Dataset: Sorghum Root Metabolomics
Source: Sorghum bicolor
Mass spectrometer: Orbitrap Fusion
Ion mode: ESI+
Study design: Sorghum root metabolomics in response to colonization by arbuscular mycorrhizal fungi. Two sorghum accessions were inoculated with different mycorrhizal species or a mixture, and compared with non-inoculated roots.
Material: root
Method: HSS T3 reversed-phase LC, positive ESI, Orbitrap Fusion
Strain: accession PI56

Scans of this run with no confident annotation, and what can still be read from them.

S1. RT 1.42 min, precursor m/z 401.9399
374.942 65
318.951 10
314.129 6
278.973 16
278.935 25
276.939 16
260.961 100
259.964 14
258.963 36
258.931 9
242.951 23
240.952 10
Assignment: Reads as inorganic or metal-containing ion.

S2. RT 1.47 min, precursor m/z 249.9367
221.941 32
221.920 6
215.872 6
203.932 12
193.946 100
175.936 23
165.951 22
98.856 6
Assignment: Reads as inorganic or metal-containing ion.

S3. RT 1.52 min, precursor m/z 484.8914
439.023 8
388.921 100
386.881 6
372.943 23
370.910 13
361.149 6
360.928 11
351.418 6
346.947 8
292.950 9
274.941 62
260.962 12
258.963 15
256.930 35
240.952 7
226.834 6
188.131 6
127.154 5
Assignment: Reads as inorganic or metal-containing ion.

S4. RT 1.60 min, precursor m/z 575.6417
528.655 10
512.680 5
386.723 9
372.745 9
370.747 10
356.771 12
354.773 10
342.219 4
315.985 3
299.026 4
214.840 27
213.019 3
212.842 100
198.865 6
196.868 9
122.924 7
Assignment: Reads as inorganic or metal-containing ion.

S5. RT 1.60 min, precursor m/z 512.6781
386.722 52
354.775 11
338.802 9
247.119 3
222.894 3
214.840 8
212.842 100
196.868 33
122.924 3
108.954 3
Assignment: Reads as inorganic or metal-containing ion.

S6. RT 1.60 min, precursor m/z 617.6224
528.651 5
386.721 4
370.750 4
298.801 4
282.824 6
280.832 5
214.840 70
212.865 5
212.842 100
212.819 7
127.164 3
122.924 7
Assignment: Reads as inorganic or metal-containing ion.

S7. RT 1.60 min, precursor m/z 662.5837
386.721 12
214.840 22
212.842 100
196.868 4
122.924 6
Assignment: Reads as inorganic or metal-containing ion.

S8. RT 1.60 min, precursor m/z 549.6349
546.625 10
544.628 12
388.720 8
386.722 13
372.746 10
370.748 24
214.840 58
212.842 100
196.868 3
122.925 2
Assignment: Reads as inorganic or metal-containing ion.

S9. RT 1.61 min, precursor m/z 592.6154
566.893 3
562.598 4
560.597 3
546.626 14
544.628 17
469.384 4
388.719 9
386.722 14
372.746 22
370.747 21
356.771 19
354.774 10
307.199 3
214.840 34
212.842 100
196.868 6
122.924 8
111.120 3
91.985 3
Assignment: Reads as inorganic or metal-containing ion.

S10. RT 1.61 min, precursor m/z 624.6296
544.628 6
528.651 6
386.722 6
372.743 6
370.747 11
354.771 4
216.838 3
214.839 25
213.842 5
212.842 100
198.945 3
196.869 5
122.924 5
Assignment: Reads as inorganic or metal-containing ion.

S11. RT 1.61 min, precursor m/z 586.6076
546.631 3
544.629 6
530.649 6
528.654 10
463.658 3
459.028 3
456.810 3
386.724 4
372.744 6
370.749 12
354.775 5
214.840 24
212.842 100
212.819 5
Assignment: Reads as inorganic or metal-containing ion.

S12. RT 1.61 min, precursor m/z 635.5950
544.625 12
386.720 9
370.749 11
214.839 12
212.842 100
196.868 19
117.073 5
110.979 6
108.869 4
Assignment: Reads as inorganic or metal-containing ion.

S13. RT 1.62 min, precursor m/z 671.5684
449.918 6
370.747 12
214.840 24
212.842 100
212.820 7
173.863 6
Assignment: Reads as inorganic or metal-containing ion.

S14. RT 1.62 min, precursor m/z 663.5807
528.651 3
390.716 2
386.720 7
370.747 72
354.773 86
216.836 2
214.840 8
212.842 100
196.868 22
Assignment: Reads as inorganic or metal-containing ion.

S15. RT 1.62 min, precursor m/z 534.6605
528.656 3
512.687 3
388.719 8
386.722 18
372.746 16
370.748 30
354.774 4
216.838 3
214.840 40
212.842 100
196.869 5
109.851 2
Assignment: Reads as inorganic or metal-containing ion.

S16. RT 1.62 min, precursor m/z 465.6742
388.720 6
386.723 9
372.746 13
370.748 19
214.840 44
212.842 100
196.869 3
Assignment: Reads as inorganic or metal-containing ion.
